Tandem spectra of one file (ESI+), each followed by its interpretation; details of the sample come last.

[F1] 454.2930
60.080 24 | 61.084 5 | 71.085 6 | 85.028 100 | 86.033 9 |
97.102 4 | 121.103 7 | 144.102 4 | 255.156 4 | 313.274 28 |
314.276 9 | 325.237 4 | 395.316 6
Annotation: Fragments with one fitting formula: 85.028 C4H5O2+, 60.080 C3H10N+. Possible markers: 85.028 (the acylcarnitine marker). Formula candidates: C23H40N3O6+ (53% of fragment height). Observed at 17.0 min.

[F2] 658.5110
87.045 5 | 89.059 93 C4H9O2+ | 90.061 6 | 131.072 5 | 133.086 100 C6H13O3+ |
134.090 7 | 175.092 5 | 177.112 29 C8H17O4+ | 221.140 7 | 459.279 15 C20H43O11+ (loss of C13H29N)
Annotation: Ion C33H72NO11+, likely [M+NH4]+ of C33H68O11; structure open. Likely class: Organooxygen compounds. Estimated probability 0.76. Observed at 16.3 min.
Candidates for C33H68O11 [M+NH4]+, with the chance of each: C13-Alcohol-10-ethoxylate, CCCCCCCCCCCCCOCCOCCOCCOCCOCCOCCOCCOCCOCCOCCO 23%; CCCCCCCCCCCC(C)OCCOCCOCCOCCOCCOCCOCCOCCOCCOCCO 20%; CC(C)CCCCCCCCCCOCCOCCOCCOCCOCCOCCOCCOCCOCCOCCO 5%; other 52%

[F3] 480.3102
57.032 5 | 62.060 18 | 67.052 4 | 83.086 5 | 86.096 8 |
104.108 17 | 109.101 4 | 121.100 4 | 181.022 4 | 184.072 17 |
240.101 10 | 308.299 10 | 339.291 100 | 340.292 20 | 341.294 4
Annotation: The ion is C23H47NO7P+. This scan alone may not settle the call. Observed at 17.7 min.

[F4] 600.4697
89.060 100 C4H9O2+ | 90.062 12 | 133.085 91 C6H13O3+ | 134.090 8 | 177.113 31 C8H17O4+ |
221.140 5 | 415.251 13
Annotation: Likely Polidocanol, CCCCCCCCCCCCOCCOCCOCCOCCOCCOCCOCCOCCOCCO or a close isomer (C30H62O10, [M+NH4]+). Estimated probability 0.84. Observed at 15.8 min.
Candidates for C30H62O10 [M+NH4]+, with the chance of each: Polidocanol, CCCCCCCCCCCCOCCOCCOCCOCCOCCOCCOCCOCCOCCO 84%; other 16%

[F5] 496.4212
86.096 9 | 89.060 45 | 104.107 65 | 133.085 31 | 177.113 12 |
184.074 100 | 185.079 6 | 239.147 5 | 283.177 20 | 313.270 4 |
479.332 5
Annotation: Fragments with one fitting formula: 104.107 C5H14NO+, 89.060 C4H9O2+, 86.096 C5H12N+. Possible markers: 104.107 (choline), 89.060 (polyethylene glycol unit). Observed at 17.3 min.

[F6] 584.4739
87.044 4 C4H7O2+ | 89.059 100 C4H9O2+ | 133.086 50 C6H13O3+ | 177.111 37 C8H17O4+ | 178.113 7 |
221.137 5 | 284.176 4 | 327.205 7 | 371.228 24 C16H35O9+ | 372.226 5
Annotation: Tentatively CCCCCCCCCCCCCCOCCOCCOCCOCCOCCOCCOCCOCCO or a related isomer (C30H62O9, [M+NH4]+). Estimated probability 0.58. Observed at 17.2 min.
Candidates for C30H62O9 [M+NH4]+, with the chance of each: CCCCCCCCCCCCCCOCCOCCOCCOCCOCCOCCOCCOCCO 58%; other 42%

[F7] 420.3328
57.070 21 C4H9+ from *CCCC | 171.139 100 C10H19O2+ from *CCOC(=O)C(CC)CCCC | 172.140 12
Annotation: Likely Triethylene glycol bis(2-ethylhexanoate), CCCCC(CC)C(=O)OCCOCCOCCOC(=O)C(CC)CCCC (C22H42O6, [M+NH4]+). Estimated probability 0.86. Observed at 16.5 min.
Candidates for C22H42O6 [M+NH4]+, with the chance of each: Triethylene glycol bis(2-ethylhexanoate), CCCCC(CC)C(=O)OCCOCCOCCOC(=O)C(CC)CCCC 86%; other 14%

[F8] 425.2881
60.080 14 | 85.028 100 C4H5O2+ | 144.104 4 | 369.300 12 | 410.306 4 |
425.288 69 C22H42NaO6+ precursor
Annotation: Likely Triethylene glycol bis(2-ethylhexanoate), CCCCC(CC)C(=O)OCCOCCOCCOC(=O)C(CC)CCCC (C22H42O6, [M+Na]+). Another ion of the same compound would help confirm this. Estimated probability 0.80. Observed at 16.5 min.

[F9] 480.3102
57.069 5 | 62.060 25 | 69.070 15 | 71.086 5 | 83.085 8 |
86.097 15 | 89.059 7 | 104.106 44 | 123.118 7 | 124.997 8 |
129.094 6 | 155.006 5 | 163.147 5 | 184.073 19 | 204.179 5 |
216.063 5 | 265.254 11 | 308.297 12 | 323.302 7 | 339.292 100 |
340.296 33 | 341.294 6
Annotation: Fragments with one fitting formula: 89.059 C4H9O2+, 86.097 C5H12N+, 83.085 C6H11+, 71.086 C5H11+, 69.070 C5H9+, 62.060 C2H8NO+. Observed at 18.2 min.

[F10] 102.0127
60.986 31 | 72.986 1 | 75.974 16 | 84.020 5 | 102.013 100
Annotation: Reads as inorganic or metal-containing ion. Estimated probability 0.80. Observed at 28.2 min.

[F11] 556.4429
57.070 7 C4H9+ | 59.050 5 C3H7O+ | 87.041 8 | 89.059 100 C4H9O2+ | 104.105 12 |
133.085 90 C6H13O3+ | 135.089 6 | 177.113 37 C8H17O4+ | 178.119 4 | 184.074 10 C9H12O4+• |
221.136 12 | 322.097 4 | 327.203 5 | 371.228 30 C16H35O9+ (loss of C12H27N) | 372.238 8
Annotation: Likely Octaethylene glycol monododecyl ether, CCCCCCCCCCCCOCCOCCOCCOCCOCCOCCOCCOCCO or a close isomer (C28H58O9, [M+NH4]+). Likely class: Organooxygen compounds. Estimated probability 0.72. Observed at 15.8 min.
Candidates for C28H58O9 [M+NH4]+, with the chance of each: Octaethylene glycol monododecyl ether, CCCCCCCCCCCCOCCOCCOCCOCCOCCOCCOCCOCCO 72%; other 28%

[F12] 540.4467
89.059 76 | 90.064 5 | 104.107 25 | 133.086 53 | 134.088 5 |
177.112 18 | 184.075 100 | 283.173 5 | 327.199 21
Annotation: Fragments with one fitting formula: 133.086 C6H13O3+, 104.107 C5H14NO+, 89.059 C4H9O2+. Possible markers: 133.086 (polyethylene glycol unit), 104.107 (choline), 89.059 (polyethylene glycol unit). Observed at 17.2 min.

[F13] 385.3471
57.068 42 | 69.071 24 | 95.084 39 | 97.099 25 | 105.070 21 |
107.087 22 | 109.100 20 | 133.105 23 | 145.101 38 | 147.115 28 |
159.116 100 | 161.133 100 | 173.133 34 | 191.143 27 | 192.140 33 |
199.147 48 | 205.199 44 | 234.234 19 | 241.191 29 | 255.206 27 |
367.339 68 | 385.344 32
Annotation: Ion formula probably C27H45O+. Observed at 20.0 min.

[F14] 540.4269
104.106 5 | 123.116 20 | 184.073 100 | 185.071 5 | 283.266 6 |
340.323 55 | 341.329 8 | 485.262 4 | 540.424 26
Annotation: Fragments with one fitting formula: 123.116 C9H15+, 104.106 C5H14NO+. Observed at 15.9 min.

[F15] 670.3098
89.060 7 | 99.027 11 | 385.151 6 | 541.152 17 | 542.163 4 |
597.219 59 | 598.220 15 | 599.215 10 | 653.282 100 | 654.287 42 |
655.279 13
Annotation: Mass differences fit NH3 to 653.282. Formula candidates: C27H53NNaO14S+ (60% of fragment height). Top candidate: [M+Na]+ of C27H53NO14S. Assuming C27H53NNaO14S+: fragments: 653.282 C27H50NaO14S+, 597.219 C23H42NaO14S+, 385.151 C15H29O9S+, 99.027 C5H7S+, 89.060 C4H9O2+. Observed at 17.4 min.

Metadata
Study organism: Homo sapiens
Mass spectrometer: 6545 Q-TOF LC/MS
Project: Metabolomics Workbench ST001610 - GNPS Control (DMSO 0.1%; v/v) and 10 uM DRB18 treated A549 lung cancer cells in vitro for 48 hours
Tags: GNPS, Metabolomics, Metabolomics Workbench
